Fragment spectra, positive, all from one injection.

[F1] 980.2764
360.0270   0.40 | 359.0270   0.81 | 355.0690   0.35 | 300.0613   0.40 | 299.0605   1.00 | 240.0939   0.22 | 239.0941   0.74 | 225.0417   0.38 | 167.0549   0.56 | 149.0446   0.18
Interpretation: Reads as siloxane background ion. RT = 670 s

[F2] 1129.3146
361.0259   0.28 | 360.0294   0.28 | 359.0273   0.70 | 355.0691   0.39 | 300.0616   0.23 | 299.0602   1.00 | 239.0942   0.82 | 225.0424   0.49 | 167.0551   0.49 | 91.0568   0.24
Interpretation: Fragments with one fitting formula: 167.0551 C6H7N4O2+. RT = 674 s

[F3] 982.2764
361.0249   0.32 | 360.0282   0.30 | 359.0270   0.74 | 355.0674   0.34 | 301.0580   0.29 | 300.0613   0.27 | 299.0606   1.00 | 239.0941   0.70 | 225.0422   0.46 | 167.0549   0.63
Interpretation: Reads as siloxane background ion. RT = 678 s

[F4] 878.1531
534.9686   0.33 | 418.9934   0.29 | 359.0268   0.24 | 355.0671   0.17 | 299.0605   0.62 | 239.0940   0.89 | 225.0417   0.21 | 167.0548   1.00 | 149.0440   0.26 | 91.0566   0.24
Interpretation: Reads as siloxane background ion. RT = 705 s

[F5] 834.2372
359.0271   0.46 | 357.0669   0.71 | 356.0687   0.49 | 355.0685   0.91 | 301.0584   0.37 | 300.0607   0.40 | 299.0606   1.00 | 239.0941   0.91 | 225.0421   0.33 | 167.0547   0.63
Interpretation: No confident match or formula. RT = 708 s

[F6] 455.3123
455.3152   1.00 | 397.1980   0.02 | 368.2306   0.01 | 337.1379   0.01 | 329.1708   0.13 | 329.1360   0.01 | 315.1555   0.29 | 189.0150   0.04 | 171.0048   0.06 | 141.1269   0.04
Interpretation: Fragments with one fitting formula: 141.1269 C9H17O+. Ranked ion formulas (unconfirmed): C22H48O7P+ (56% of fragment height). RT = 716 s

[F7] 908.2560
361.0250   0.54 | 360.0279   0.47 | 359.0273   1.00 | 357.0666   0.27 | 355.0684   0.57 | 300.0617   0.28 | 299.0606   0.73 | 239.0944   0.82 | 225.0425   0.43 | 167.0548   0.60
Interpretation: Reads as siloxane background ion. RT = 719 s

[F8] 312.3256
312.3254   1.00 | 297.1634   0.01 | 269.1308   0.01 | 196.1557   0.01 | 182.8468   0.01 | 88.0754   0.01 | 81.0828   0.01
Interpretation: Tentative composition C20H42NO+. RT = 726 s

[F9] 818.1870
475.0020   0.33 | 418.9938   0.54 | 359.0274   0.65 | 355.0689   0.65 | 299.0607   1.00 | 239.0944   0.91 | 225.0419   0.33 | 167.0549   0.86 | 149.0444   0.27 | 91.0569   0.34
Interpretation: Reads as siloxane background ion. RT = 762 s

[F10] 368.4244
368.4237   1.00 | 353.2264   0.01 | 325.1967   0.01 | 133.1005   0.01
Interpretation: Tentative composition C25H54N+. RT = 768 s

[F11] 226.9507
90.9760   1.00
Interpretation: Reads as inorganic or metal-containing ion. RT = 809 s

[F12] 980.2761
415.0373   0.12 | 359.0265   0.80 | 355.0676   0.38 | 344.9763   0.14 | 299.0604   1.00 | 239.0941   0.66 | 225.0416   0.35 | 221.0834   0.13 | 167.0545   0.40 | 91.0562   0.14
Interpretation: Reads as siloxane background ion. RT = 819 s

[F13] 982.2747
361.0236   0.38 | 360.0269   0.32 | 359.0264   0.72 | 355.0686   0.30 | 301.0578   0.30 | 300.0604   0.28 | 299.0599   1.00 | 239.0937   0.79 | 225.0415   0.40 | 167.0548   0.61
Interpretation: Reads as siloxane background ion. RT = 825 s

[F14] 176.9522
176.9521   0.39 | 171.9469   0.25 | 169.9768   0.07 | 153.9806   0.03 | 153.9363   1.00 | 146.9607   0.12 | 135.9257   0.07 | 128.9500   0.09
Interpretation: Reads as inorganic or metal-containing ion. RT = 842 s

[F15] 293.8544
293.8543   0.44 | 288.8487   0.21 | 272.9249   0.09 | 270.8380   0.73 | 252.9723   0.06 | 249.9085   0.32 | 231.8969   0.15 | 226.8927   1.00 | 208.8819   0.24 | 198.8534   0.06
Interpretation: Reads as inorganic or metal-containing ion. RT = 856 s

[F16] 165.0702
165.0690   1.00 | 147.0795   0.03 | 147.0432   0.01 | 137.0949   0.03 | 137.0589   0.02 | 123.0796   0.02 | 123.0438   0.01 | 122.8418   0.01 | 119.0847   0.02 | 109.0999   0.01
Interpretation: No confident match or formula. RT = 903 s

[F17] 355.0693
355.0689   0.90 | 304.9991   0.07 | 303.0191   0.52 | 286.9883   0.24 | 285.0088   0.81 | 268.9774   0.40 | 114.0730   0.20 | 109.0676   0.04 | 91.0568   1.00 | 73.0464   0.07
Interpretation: Reads as siloxane background ion. A better scan would help confirm this. RT = 942 s

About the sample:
Source given for the study: environmental samples
Acquired on: Q Exactive
Sample metadata: setting: Station M, Pacific, deep water (>500 m); material: deep seawater dissolved organic matter
Title: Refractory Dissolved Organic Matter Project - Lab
Tags: dissolved organic matter
